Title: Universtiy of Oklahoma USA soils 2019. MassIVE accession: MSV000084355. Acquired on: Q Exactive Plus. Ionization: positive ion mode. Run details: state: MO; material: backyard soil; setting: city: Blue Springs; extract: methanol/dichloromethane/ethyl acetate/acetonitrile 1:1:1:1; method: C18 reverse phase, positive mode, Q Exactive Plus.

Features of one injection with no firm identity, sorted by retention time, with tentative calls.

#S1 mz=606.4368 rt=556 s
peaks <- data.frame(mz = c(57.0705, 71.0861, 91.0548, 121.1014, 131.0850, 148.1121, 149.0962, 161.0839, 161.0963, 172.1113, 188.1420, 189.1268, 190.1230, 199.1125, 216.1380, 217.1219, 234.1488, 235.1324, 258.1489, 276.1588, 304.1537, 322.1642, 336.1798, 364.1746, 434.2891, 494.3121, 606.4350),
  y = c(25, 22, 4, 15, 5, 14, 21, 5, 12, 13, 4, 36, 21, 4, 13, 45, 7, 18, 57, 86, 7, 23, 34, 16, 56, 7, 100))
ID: Tentative formulas, best first: C35H60NO7+ (score 0.59, explains 100%). Assuming C35H60NO7+: main product ions: 434.2891 C25H40NO5+, 336.1798 C18H26NO5+, 276.1588 C16H22NO3+, 258.1489 C16H20NO2+, 217.1219 C14H17O2+, 189.1268 C13H17O+.

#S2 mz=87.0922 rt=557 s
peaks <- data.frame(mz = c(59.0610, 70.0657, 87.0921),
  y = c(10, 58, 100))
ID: Fragments: 70.0657 C4H8N+, 59.0610 C2H7N2+. Tentatively Piperazine, C1CNCCN1 (C4H10N2, [M+H]+). (p = 0.69).
Candidates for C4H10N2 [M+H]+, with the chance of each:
Piperazine, C1CNCCN1, p=0.69
pyrrolidin-3-amine, NC1CCNC1, p=0.04
other, p=0.27

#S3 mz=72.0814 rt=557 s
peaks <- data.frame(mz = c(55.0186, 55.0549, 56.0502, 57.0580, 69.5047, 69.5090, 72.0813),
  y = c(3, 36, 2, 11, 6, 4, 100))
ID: Assigned ions: 56.0502 C3H6N+, 55.0549 C4H7+. Best ion formula, uncertain: C4H10N+. (p = 0.87)

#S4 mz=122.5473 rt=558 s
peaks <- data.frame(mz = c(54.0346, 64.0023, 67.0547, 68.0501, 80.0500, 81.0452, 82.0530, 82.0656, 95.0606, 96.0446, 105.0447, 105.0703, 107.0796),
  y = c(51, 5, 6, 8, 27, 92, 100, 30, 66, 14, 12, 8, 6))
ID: Unknown.

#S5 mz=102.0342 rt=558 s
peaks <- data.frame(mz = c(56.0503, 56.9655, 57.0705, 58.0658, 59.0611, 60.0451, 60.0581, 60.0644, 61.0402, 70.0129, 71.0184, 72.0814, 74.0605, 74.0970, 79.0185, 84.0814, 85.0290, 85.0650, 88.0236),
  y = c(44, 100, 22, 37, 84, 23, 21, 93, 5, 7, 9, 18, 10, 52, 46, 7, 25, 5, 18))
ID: Not annotated.

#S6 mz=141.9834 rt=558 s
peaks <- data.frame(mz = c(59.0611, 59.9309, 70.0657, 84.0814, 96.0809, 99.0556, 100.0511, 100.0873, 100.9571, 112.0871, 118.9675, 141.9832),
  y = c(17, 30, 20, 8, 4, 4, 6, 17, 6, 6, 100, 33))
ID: Not annotated.

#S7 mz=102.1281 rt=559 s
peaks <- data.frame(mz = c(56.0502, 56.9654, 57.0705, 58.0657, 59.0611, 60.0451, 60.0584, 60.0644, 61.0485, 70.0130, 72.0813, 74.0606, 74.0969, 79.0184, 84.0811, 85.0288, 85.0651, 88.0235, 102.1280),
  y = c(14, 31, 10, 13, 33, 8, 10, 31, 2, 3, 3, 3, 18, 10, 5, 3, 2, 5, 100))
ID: Peaks explained: 74.0969 C4H12N+, 58.0657 C3H8N+. Best ion formula, uncertain: C6H16N+.

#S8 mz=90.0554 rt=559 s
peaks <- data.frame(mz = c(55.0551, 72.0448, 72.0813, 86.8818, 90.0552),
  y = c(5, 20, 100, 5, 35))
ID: Ion C3H8NO2+, likely [M+H]+ of C3H7NO2; structure open.

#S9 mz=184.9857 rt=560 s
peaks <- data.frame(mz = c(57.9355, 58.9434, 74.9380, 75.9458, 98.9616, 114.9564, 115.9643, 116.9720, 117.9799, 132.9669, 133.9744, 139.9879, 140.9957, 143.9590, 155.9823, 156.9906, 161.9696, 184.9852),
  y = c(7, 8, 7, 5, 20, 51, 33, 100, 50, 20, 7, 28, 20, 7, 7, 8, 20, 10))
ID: Likely inorganic or metal-containing ion. (p = 0.80)

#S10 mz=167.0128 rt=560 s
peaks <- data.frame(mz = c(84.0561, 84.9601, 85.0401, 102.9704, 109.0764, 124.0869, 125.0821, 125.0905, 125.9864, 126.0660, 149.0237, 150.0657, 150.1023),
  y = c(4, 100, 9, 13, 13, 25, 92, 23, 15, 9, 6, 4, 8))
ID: Likely inorganic or metal-containing ion. A better scan would help confirm this. (p = 0.75)

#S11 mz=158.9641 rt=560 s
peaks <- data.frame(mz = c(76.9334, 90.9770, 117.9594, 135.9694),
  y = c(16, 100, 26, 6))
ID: Likely inorganic or metal-containing ion. (p = 0.80)

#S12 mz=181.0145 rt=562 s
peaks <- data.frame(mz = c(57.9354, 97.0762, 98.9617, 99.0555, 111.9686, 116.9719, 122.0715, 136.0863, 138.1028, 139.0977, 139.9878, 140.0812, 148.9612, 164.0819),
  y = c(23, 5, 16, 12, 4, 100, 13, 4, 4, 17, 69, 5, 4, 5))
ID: Likely inorganic or metal-containing ion. (p = 0.80)

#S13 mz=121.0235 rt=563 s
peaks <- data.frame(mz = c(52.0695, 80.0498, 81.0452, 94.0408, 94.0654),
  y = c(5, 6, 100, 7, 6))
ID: Unassigned.

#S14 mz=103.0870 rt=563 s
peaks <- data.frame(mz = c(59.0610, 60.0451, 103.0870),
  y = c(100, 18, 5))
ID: Fragment formulas: 60.0451 C2H6NO+, 59.0610 C2H7N2+. Ion C4H11N2O+, likely [M+H]+ of C4H10N2O; structure open. (p = 0.82).
Candidates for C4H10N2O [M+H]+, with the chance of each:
2,5-dimethyl-1,3,4-oxadiazolidine, CC1NNC(C)O1, p=0.07
N',N'-dimethylacetohydrazide, CC(=O)NN(C)C, p=0.04
other, p=0.89

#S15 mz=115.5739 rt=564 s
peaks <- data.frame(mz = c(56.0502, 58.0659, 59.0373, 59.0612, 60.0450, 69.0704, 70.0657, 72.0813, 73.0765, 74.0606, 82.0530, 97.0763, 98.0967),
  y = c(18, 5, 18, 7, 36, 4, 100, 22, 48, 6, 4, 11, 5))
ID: Unassigned.
